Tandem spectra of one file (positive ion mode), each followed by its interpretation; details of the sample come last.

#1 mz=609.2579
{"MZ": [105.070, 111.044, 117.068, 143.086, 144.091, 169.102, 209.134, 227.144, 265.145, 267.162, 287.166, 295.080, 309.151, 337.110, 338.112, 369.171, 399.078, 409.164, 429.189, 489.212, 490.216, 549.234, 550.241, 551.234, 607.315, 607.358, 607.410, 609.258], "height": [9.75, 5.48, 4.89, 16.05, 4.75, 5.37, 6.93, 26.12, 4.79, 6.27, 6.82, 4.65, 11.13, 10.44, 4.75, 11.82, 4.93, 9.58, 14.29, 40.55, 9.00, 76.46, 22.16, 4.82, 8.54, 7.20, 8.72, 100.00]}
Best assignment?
C28H42NaO13+; most likely C28H42O13 as [M+Na]+. No structure assigned. This scan alone may not settle the call. Elutes at 5.3 min.
Fragment ions: m/z 111.044 C6H7O2+; m/z 143.086 C11H11+; m/z 169.102 C13H13+; m/z 209.134 C16H17+; m/z 227.144 C16H19O+; m/z 265.145 C15H21O4+; m/z 267.162 C15H23O4+; m/z 309.151 C20H21O3+; m/z 369.171 C20H26NaO5+; m/z 409.164 C15H30NaO11+; m/z 429.189 C22H30NaO7+; m/z 609.258 precursor

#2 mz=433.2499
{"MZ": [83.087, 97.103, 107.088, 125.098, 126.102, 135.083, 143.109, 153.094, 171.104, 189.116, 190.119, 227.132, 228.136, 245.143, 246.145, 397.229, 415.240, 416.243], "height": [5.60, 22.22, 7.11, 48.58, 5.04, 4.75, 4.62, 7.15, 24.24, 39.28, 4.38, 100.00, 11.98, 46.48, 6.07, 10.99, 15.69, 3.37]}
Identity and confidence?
Precursor loses H2O to 415.240, 2 H2O to 397.229. Small ions: 125.098 C8H13O+, 107.088 C8H11+, 97.103 C7H13+, 83.087 C6H11+. Elutes at 4.9 min.

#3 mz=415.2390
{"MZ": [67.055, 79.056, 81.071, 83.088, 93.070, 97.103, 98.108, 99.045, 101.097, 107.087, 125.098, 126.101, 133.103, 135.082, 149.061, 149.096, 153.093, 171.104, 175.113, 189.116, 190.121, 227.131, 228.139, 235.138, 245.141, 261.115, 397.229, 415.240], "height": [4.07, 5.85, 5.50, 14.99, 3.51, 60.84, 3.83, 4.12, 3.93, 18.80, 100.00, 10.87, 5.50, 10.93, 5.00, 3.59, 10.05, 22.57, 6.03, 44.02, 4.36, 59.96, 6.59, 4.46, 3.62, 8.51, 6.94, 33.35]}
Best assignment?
Small ions: 125.098 C8H13O+, 107.087 C8H11+, 97.103 C7H13+, 83.088 C6H11+, 81.071 C6H9+. Elutes at 4.9 min.

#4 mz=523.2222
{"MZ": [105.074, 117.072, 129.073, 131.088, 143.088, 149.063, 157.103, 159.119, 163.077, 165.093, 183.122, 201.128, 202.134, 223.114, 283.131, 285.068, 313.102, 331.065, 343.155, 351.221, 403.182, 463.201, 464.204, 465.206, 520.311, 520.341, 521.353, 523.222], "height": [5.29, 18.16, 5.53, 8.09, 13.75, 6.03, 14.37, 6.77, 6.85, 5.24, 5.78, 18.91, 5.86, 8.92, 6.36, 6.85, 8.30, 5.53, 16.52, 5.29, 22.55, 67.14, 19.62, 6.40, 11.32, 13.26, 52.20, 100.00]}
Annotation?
Tentative composition C24H36NaO11+. This scan alone may not settle the call. Elutes at 5.0 min.
Fragment ions: m/z 117.072 C9H9+; m/z 157.103 C12H13+; m/z 163.077 C10H11O2+; m/z 165.093 C10H13O2+; m/z 201.128 C14H17O+; m/z 223.114 C16H15O+; m/z 313.102 C16H18NaO5+; m/z 343.155 C18H24NaO5+; m/z 351.221 C20H31O5+; m/z 463.201 C24H31O9+ (H5NaO2 lost)

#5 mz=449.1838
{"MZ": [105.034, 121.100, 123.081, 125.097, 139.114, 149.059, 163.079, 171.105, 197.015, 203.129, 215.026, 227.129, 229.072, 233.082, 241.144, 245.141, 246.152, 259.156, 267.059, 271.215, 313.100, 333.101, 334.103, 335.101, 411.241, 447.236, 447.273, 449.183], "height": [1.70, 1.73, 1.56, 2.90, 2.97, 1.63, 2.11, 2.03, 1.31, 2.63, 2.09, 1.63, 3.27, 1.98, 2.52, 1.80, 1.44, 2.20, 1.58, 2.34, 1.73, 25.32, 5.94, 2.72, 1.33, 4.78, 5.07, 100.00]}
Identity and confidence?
Tentative composition C21H30NaO9+. This scan alone may not settle the call. Elutes at 5.1 min.

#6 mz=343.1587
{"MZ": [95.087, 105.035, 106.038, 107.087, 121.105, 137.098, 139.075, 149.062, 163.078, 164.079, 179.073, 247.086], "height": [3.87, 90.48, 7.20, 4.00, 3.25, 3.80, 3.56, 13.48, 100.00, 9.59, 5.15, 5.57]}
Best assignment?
Composition C20H23O5+; not identified further. This scan alone may not settle the call. Elutes at 5.0 min.
Fragment ions: m/z 105.035 C7H5O+; m/z 149.062 C9H9O2+

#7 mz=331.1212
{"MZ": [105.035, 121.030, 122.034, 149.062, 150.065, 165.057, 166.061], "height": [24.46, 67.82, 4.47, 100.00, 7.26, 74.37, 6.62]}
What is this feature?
C18H19O6+; most likely C18H18O6 as [M+H]+. No structure assigned. This scan alone may not settle the call. Elutes at 5.1 min.
Candidates for C18H18O6 [M+H]+, with the chance of each: 0.14 O=C(OCCOCCOC(=O)c1ccc(O)cc1)c1ccccc1 (in silico); 0.05 O=C(OCCOCCOC(=O)c1ccccc1O)c1ccccc1 (in silico); 0.81 none of these
Fragment ions: m/z 105.035 C7H5O+; m/z 121.030 C7H5O2+; m/z 149.062 C9H9O2+; m/z 165.057 C9H9O3+

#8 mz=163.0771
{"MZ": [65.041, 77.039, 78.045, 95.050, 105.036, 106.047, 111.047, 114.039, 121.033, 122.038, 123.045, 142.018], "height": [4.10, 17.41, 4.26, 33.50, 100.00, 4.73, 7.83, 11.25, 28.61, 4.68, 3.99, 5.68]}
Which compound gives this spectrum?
Tentative composition C10H11O2+. This scan alone may not settle the call. Much of the strong signal is not assigned to this ion. Elutes at 5.2 min.

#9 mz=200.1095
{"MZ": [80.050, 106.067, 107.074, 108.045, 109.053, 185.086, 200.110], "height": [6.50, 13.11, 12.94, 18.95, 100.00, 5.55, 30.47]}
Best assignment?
Tentatively 3-(4-methylanilino)phenol, Cc1ccc(Nc2cccc(O)c2)cc1 or a related isomer (C13H13NO, [M+H]+). Elutes at 5.1 min.
Fragment ions: m/z 80.050 C5H6N+; m/z 106.067 C7H8N+ (C6H6O lost); m/z 108.045 C6H6NO+ (C7H8 lost); m/z 200.110 precursor

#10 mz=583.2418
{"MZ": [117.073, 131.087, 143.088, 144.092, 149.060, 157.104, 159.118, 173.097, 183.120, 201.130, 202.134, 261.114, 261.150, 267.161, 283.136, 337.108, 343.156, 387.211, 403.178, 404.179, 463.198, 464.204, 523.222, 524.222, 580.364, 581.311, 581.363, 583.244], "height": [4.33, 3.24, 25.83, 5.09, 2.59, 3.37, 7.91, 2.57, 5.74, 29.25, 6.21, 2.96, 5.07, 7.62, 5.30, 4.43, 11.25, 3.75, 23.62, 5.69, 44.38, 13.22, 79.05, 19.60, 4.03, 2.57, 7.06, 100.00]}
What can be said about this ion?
Tentative composition C26H40NaO13+. Elutes at 5.0 min.
Fragment ions: m/z 131.087 C10H11+; m/z 159.118 C12H15+; m/z 261.150 C16H21O3+; m/z 267.161 C15H23O4+; m/z 337.108 C11H22NaO10+; m/z 343.156 C13H27O10+; m/z 387.211 C21H32NaO5+; m/z 583.244 precursor

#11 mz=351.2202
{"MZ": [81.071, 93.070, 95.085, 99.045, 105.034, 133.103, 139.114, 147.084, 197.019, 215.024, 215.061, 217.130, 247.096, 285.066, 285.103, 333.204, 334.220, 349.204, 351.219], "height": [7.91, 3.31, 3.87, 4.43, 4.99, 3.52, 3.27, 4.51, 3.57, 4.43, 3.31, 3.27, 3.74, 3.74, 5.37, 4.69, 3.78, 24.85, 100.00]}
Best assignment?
Tentative composition C20H31O5+. This scan alone may not settle the call. Elutes at 4.9 min.

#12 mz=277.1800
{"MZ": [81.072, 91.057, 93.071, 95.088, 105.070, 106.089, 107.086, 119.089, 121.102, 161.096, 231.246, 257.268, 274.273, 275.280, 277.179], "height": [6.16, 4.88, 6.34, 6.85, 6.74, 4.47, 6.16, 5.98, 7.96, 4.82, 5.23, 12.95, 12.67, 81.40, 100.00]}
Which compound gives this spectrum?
Composition C15H26NaO3+; not identified further. Elutes at 5.3 min.

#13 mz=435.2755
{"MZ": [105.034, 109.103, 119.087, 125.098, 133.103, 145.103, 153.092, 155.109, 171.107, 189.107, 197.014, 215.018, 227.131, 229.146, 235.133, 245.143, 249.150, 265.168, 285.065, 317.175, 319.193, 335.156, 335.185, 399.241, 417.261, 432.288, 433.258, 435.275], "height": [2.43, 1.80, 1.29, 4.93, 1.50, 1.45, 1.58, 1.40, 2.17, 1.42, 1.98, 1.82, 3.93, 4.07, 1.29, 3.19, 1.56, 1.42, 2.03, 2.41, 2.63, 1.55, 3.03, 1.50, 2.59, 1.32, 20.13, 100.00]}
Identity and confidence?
Tentative composition C23H40NaO6+. Another ion of the same compound would help confirm this. Elutes at 5.2 min.

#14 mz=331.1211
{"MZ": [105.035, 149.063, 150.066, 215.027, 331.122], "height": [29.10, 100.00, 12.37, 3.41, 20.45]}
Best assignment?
Tentative composition C18H19O6+. This scan alone may not settle the call. Much of the strong signal is not assigned to this ion. Elutes at 4.8 min.

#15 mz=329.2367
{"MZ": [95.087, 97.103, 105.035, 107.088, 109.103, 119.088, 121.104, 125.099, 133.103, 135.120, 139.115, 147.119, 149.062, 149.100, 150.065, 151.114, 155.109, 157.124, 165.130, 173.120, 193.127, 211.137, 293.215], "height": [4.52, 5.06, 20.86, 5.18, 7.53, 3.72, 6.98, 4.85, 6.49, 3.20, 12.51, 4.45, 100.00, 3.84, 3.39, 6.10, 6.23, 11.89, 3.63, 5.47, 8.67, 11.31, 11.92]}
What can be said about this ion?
Composition C18H33O5+; not identified further. Another ion of the same compound would help confirm this. Much of the strong signal is not assigned to this ion. Elutes at 5.0 min.

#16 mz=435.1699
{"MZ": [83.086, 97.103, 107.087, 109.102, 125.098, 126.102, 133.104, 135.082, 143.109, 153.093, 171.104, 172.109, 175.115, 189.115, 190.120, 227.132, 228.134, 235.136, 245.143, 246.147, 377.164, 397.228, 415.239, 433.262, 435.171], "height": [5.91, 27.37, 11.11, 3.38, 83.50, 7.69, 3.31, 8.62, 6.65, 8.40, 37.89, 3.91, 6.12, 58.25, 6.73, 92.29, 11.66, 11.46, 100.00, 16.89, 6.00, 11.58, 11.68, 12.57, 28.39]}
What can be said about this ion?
Small ions: 125.098 C8H13O+, 107.087 C8H11+, 97.103 C7H13+, 83.086 C6H11+. Elutes at 4.8 min.

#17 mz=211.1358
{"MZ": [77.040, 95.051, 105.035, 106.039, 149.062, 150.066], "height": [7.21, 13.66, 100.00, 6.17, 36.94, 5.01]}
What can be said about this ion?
C12H19O3+; most likely C12H18O3 as [M+H]+. No structure assigned. Elutes at 5.0 min.
Fragment ions: m/z 77.040 C6H5+; m/z 95.051 C6H7O+; m/z 105.035 C7H5O+

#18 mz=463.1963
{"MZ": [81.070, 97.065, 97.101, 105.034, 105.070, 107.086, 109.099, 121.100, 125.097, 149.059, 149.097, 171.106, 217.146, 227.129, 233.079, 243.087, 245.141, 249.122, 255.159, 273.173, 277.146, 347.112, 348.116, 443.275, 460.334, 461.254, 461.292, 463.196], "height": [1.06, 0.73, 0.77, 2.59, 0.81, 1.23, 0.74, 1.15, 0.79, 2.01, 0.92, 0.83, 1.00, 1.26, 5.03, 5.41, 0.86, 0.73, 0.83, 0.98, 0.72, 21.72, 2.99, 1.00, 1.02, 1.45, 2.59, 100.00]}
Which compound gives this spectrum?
Tentative composition C22H32NaO9+. This scan alone may not settle the call. Elutes at 5.4 min.
Fragment ions: m/z 81.070 C6H9+; m/z 105.034 C7H5O+; m/z 107.086 C8H11+; m/z 149.097 C10H13O+; m/z 217.146 C11H21O4+; m/z 227.129 C12H19O4+; m/z 273.173 C14H25O5+; m/z 347.112 C16H20NaO7+; m/z 463.196 precursor

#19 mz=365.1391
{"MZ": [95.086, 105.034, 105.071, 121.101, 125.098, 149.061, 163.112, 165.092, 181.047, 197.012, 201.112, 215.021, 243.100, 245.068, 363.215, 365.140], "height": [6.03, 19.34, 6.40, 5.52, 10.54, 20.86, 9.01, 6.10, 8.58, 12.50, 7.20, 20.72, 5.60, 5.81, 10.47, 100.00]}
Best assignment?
Tentatively Di(propylene glycol) dibenzoate, CC(COCC(C)OC(=O)c1ccccc1)OC(=O)c1ccccc1 or a related isomer (C20H22O5, [M+Na]+). This scan alone may not settle the call. Elutes at 5.3 min.
Candidates for C20H22O5 [M+Na]+, with the chance of each: 0.10 Di(propylene glycol) dibenzoate, CC(COCC(C)OC(=O)c1ccccc1)OC(=O)c1ccccc1; 0.05 3-(3-benzoyloxypropoxy)propyl benzoate, O=C(OCCCOCCCOC(=O)c1ccccc1)c1ccccc1; 0.04 2-(2-benzoyloxypropoxy)propyl benzoate, CC(COC(=O)c1ccccc1)OCC(C)OC(=O)c1ccccc1; 0.03 [2-(benzoyloxymethyl)-2-(hydroxymethyl)butyl] benzoate, CCC(CO)(COC(=O)c1ccccc1)COC(=O)c1ccccc1; 0.78 none of these
Fragment ions: m/z 95.086 C7H11+; m/z 105.034 C7H5O+; m/z 105.071 C8H9+; m/z 125.098 C8H13O+; m/z 149.061 C9H9O2+; m/z 163.112 C11H15O+; m/z 165.092 C10H13O2+; m/z 181.047 C7H10NaO4+; m/z 365.140 precursor

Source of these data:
Organism: Homo sapiens
MS platform: maXis
Preparation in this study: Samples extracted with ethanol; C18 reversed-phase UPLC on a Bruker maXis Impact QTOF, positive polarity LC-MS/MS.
Clinical group: healthy late preterm infant
Method: C18 RP-UPLC maXis Impact positive mode
Material: oral cavity swab
